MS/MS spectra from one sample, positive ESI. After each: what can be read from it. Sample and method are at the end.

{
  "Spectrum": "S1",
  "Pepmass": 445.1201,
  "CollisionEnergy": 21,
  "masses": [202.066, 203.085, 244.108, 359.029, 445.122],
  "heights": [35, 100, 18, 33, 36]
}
Reads as siloxane background ion. A better scan would help confirm this. (p = 0.93). Eluted at 1465 s.

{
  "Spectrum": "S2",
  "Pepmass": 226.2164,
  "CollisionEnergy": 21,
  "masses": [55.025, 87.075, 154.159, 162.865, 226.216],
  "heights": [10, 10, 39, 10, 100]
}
Ion formula probably C14H28NO+. (p = 0.62) The spectrum may be mixed. Eluted at 1465 s.
Fragment ions: 154.159 C10H20N+ loss of C4H8O; 226.216 precursor

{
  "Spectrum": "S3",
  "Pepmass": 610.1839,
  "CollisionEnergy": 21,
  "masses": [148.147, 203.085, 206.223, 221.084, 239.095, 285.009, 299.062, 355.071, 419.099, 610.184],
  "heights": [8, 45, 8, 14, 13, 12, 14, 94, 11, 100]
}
Reads as siloxane background ion. (p = 0.95). Eluted at 1465 s.

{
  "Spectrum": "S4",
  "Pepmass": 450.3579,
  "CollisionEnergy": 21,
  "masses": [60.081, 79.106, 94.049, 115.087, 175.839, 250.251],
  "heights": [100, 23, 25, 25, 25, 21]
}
Ion formula probably C27H48NO4+. (p = 0.51). Eluted at 1465 s.
Fragment ions: 60.081 C3H10N+; 94.049 C2H8NO3+

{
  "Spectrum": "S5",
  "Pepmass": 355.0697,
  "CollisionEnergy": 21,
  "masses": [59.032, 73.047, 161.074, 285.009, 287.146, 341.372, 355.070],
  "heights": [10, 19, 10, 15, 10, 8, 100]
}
Reads as siloxane background ion. A better scan would help confirm this. (p = 0.93). Eluted at 1465 s.

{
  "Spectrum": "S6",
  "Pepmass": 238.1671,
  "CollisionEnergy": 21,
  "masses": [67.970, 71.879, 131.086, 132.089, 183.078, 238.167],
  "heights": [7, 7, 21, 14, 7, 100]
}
The ion is C18H21+. What was isolated is the M+1 isotope of that ion. Eluted at 1466 s.

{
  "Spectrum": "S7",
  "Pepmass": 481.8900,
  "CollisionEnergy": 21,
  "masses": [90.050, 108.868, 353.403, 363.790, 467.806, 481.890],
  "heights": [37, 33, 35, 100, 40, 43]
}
Reads as inorganic or metal-containing ion. (p = 0.65). Eluted at 1466 s.

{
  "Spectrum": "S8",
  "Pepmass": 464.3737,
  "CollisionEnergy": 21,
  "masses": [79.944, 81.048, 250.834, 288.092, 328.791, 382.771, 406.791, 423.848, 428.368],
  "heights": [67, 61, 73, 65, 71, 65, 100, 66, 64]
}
Ion formula probably C28H50NO4+. A better scan would help confirm this. Much of the strong signal is not assigned to this ion. Eluted at 1466 s.

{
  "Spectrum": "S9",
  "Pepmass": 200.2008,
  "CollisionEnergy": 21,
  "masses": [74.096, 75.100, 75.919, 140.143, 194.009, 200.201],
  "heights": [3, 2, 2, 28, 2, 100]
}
Ion C12H26NO+, likely [M+H]+ of C12H25NO; structure open. (p = 0.81). Eluted at 1466 s.
Fragment ions: 74.096 C4H12N+; 140.143 C9H18N+ loss of C3H8O; 200.201 precursor

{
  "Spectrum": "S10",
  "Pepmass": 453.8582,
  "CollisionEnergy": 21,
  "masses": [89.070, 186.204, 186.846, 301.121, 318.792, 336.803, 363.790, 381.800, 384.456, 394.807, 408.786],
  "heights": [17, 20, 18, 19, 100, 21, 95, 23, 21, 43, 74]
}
Reads as inorganic or metal-containing ion. (p = 0.80) The spectrum may be mixed. Eluted at 1466 s.

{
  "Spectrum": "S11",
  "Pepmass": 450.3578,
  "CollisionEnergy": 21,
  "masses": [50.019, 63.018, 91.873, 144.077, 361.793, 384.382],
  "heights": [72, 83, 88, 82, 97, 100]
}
Ion formula probably C27H48NO4+. A better scan would help confirm this. Much of the strong signal is not assigned to this ion. Eluted at 1466 s.

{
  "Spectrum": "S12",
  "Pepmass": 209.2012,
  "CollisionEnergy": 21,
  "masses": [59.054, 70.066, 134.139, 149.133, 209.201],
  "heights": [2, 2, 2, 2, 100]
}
Ion formula probably C13H25N2+. (p = 0.62). Eluted at 1467 s.
Fragment ions: 70.066 C4H8N+; 149.133 C11H17+ loss of C2H8N2; 209.201 precursor

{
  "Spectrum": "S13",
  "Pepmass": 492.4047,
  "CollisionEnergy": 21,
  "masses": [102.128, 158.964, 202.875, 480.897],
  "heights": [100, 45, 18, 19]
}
Ion formula probably C30H54NO4+. (p = 0.86). Eluted at 1467 s.
Fragment ions: 102.128 C6H16N+

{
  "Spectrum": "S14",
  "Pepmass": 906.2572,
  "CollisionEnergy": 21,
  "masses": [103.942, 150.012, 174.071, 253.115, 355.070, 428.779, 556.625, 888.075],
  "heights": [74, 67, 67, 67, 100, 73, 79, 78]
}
Reads as siloxane background ion. A better scan would help confirm this. (p = 0.93). Eluted at 1467 s.

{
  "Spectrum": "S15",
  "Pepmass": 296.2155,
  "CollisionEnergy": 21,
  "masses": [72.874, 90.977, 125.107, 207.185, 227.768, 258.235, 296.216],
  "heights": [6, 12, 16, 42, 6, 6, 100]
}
Ranked ion formulas (unconfirmed): C16H30N3S+, score 0.28. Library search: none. Eluted at 1467 s.

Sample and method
Species: Homo sapiens; human cytomegalovirus
Mass spectrometer: Thermo Orbitrap Exploris 240
Method: positive mode, reversed phase C18
Time: 72 hours post infection
Strain: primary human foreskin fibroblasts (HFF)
Treatment: HCMV infection with vehicle (water)
Material: cultured primary fibroblast cells
Sample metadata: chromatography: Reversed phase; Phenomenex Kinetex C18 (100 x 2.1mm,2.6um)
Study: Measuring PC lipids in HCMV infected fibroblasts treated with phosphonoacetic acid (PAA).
